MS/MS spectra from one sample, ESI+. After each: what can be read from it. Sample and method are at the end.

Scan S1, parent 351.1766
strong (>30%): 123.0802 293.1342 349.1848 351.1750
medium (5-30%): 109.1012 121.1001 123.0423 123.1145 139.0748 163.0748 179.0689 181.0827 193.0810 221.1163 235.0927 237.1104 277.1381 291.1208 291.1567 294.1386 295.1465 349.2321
C17H28NaO6+; most likely C17H28O6 as [M+Na]+. No structure assigned. This scan alone may not settle the call. Estimated probability 0.72. Retention time: 10.3 min.
Peak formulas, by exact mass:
- 351.1750 C17H28NaO6+ (precursor)
- 293.1342 C14H22NaO5+ (loss of C3H6O)
- 291.1567 C15H24NaO4+ (loss of C2H4O2)
- 291.1208 C14H20NaO5+ (loss of C3H8O)
- 235.0927 C11H16NaO4+
- 109.1012 C8H13+

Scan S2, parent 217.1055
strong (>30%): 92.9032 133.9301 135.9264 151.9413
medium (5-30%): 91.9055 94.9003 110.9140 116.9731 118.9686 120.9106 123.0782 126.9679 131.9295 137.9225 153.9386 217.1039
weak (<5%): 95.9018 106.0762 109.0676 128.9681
Likely inorganic or metal-containing ion. Estimated probability 0.80. Retention time: 13.2 min.

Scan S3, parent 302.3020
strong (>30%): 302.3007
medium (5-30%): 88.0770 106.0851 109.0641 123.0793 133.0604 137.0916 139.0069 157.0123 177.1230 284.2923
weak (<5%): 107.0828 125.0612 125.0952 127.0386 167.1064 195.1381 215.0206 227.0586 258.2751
Mass differences fit H2O to 284.2923. Low-mass fragments fit 106.0851 C4H12NO2+, 88.0770 C4H10NO+. Formula: undetermined. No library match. Retention time: 6.5 min.

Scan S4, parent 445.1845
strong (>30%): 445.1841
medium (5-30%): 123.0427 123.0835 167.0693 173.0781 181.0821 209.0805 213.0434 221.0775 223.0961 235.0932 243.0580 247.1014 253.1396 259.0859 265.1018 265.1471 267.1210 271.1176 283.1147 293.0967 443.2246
Ion formula probably C22H30NaO8+. This ion alone may not settle the call. Estimated probability 0.77. Retention time: 4.1 min.
Peak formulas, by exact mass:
- 445.1841 C22H30NaO8+ (precursor)
- 283.1147 C12H20NaO6+
- 253.1396 C12H22NaO4+
- 235.0932 C11H16NaO4+
- 221.0775 C10H14NaO4+
- 173.0781 C6H14NaO4+

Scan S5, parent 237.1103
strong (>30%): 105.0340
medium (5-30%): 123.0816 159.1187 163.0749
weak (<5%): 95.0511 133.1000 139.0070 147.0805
Ranked ion formulas (unconfirmed): C13H17O4+ (78% of fragment height). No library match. Retention time: 5.0 min.

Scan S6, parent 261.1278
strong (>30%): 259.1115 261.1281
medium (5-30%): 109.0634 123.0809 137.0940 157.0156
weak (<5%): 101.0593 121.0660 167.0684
Ranked ion formulas (unconfirmed): C11H21N2O3S+ (80% of fragment height). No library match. Retention time: 7.6 min.

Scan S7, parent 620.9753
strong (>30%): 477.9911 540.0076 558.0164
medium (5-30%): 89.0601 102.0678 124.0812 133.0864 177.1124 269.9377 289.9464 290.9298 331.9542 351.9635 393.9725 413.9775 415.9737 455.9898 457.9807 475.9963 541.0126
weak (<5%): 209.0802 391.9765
Likely inorganic or metal-containing ion. Estimated probability 0.80. Retention time: 5.4 min.

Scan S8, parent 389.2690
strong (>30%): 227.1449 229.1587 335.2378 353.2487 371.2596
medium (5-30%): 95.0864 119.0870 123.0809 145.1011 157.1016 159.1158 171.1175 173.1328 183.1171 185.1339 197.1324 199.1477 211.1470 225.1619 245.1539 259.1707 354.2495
Tentatively 7-Ketodeoxycholic acid, CC(CCC(=O)O)C1CCC2C3C(=O)CC4CC(O)CCC4(C)C3CC(O)C12C (C24H38O5, [M+H-H2O]+). Likely class: Steroids and steroid derivatives. Estimated probability 0.67. Retention time: 5.1 min.
Peak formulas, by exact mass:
- 371.2596 C24H35O3+ (loss of H2O)
- 353.2487 C24H33O2+ (loss of 2 H2O)
- 335.2378 C24H31O+ (loss of 3 H2O)
- 259.1707 C17H23O2+
- 245.1539 C16H21O2+
- 229.1587 C16H21O+
- 227.1449 C16H19O+
- 225.1619 C17H21+
- 211.1470 C16H19+
- 199.1477 C15H19+
- 197.1324 C15H17+
- 185.1339 C14H17+
- 183.1171 C14H15+
- 173.1328 C13H17+
- 171.1175 C13H15+
- 159.1158 C12H15+
- 157.1016 C12H13+
- 145.1011 C11H13+
- 119.0870 C9H11+
- 95.0864 C7H11+
Possible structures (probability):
- 7-Ketodeoxycholic acid, CC(CCC(=O)O)C1CCC2C3C(=O)CC4CC(O)CCC4(C)C3CC(O)C12C as [M+H-H2O]+ 67%
- CC(CCC(=O)O)C1CCC2C3=CCC4CC(O)CCC4(C)C3=CC(O)C21C as [M+H]+ 4%
- not listed 29%

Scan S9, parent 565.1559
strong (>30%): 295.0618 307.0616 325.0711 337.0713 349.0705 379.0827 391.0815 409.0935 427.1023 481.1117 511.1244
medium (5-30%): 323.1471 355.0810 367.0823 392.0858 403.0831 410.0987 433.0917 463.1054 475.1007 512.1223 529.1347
Ion formula C26H29O14+; adduct and structure open. Likely class: Flavonoids. Estimated probability 1.00. Retention time: 3.6 min.
Peak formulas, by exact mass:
- 529.1347 C26H25O12+ (loss of 2 H2O)
- 511.1244 C26H23O11+ (loss of 3 H2O)
- 481.1117 C25H21O10+ (loss of CH8O4)
- 475.1007 C26H19O9+ (loss of H10O5)
- 433.0917 C24H17O8+
- 427.1023 C22H19O9+
- 403.0831 C23H15O7+
- 367.0823 C20H15O7+
- 355.0810 C19H15O7+
- 337.0713 C19H13O6+
- 325.0711 C18H13O6+
- 307.0616 C18H11O5+
- 295.0618 C17H11O5+

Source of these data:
Organism or sample type: Homo sapiens
Mass spectrometer: maXis
Preparation in this study: Dry fecal swabs extracted with 90% ethanol, resuspended in 50% methanol; internal standards sulfonamides; C18 reverse-phase UHPLC, Bruker maXis Impact HD, positive ESI.
Method: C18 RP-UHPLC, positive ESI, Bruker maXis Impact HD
Material: feces (swab extract)
Extract: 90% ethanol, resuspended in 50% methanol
Project: feeding study
Keywords: human, fecal, swab wash test
Accession: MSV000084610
